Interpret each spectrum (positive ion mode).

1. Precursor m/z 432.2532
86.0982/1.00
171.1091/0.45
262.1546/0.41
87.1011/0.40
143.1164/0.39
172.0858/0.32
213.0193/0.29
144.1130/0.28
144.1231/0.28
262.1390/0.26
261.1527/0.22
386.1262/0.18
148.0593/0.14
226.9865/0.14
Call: Composition C19H35N4O7+; not identified further. The selected precursor is its M+1 isotope peak. tR 7.3 min.

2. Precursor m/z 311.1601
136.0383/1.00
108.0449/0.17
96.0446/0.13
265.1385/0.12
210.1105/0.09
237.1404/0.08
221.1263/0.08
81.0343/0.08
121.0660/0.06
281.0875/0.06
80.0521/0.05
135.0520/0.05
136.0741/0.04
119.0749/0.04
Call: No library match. Formula: undetermined. Small ions: 121.0660 C8H9O+, 81.0343 C5H5O+. tR 7.3 min.

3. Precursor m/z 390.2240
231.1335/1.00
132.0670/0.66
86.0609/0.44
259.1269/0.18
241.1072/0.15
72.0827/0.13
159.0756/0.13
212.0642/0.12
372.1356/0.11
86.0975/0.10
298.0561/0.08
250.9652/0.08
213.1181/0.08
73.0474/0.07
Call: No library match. Formula: undetermined. Small ions: 86.0975 C5H12N+, 86.0609 C4H8NO+. tR 7.3 min.

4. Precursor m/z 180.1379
110.0604/1.00 [C6H8NO+]
180.1389/0.64 [C11H18NO+ (precursor)]
108.0445/0.40 [C6H6NO+]
106.0667/0.37
162.0589/0.36
53.0397/0.24 [C4H5+]
145.0641/0.23
80.0505/0.19 [C5H6N+]
138.0469/0.17
50.0191/0.13
164.0784/0.12
81.0356/0.09
56.9704/0.07
65.0399/0.06
Call: Tentative composition C11H18NO+. Estimated probability 0.77. tR 7.4 min.

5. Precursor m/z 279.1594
149.0239/1.00 [C8H5O3+]
201.0427/0.11
121.0276/0.08 [C7H5O2+]
147.0450/0.05 [C9H7O2+]
Call: C16H23O4+; most likely C16H22O4 as [M+H]+. No structure assigned. Estimated probability 0.97. tR 7.4 min.
Candidates for C16H22O4 [M+H]+, with the chance of each: Dibutyl phthalate, CCCCOC(=O)c1ccccc1C(=O)OCCCC 0.30; Diisobutyl phthalate, CC(C)COC(=O)c1ccccc1C(=O)OCC(C)C 0.06; none of these 0.64

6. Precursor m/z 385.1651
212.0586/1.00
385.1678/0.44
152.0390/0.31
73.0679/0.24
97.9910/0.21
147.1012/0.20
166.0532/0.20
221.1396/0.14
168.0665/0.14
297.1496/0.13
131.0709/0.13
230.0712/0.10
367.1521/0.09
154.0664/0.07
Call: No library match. Formula: undetermined. Small ions: 168.0665 C8H10NO3+, 131.0709 C6H11O3+. tR 7.3 min.

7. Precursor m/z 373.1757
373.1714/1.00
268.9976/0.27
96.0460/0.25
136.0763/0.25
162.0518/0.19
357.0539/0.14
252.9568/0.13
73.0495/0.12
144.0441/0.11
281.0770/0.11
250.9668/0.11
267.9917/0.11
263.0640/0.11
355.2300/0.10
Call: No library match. Formula: undetermined. tR 7.3 min.

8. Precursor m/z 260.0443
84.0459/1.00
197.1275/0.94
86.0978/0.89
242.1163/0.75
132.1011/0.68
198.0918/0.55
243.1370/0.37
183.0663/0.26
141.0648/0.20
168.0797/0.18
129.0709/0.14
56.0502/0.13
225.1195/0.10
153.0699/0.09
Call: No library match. Formula: undetermined. Small ions: 56.0502 C3H6N+. tR 7.2 min.

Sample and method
Source given for the study: vinegar
Acquired on: Agilent 5977B,  TripleTOF5600
This injection: material: commercial vinegar
Dataset: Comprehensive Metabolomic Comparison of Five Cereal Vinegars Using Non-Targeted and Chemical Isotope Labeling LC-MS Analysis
Tags: GC-MS, LC-MS
Accession: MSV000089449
